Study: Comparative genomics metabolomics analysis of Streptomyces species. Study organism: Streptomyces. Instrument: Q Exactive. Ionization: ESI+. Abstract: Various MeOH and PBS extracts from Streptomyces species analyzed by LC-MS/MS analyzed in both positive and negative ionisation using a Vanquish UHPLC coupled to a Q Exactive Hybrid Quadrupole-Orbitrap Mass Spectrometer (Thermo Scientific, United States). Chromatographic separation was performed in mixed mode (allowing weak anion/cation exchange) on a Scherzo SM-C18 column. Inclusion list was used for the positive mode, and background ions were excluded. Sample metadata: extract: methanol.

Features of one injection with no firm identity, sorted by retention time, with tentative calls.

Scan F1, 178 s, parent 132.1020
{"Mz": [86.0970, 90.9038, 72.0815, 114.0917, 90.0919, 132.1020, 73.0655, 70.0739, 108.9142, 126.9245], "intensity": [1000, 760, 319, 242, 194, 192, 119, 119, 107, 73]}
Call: Likely formula C6H13NO2 ([M+H]+, ion C6H14NO2+). Class: Carboxylic acids and derivatives.
Possible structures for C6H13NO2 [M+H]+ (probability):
  0.11 Leucine, CC(C)CC(N)C(=O)O
  0.04 Isoleucine, CCC(C)C(N)C(=O)O
  0.03 N-Methylvaline, CNC(C(=O)O)C(C)C
  0.82 not listed
Fragment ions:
  m/z 72.0815 C4H10N+
  m/z 73.0655 C4H9O+
  m/z 86.0970 C5H12N+
  m/z 90.0919 C4H12NO+
  m/z 114.0917 C6H12NO+
  m/z 132.1020 precursor

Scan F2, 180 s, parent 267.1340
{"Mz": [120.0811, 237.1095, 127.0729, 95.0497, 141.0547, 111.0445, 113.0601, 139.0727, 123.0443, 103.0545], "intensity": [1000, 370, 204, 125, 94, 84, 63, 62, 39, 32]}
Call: Likely formula C13H18N2O4 ([M+H]+, ion C13H19N2O4+). Class: Carboxylic acids and derivatives.
Fragment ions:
  m/z 95.0497 C6H7O+
  m/z 111.0445 C6H7O2+
  m/z 113.0601 C6H9O2+
  m/z 120.0811 C8H10N+
  m/z 141.0547 C7H9O3+

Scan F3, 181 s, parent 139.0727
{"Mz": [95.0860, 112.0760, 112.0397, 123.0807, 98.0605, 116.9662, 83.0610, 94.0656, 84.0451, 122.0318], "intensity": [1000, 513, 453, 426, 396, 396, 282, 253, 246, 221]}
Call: Ion formula probably C4H7N6+. This spectrum alone may not be enough to confirm it. Much of the strong signal is not assigned to this ion.
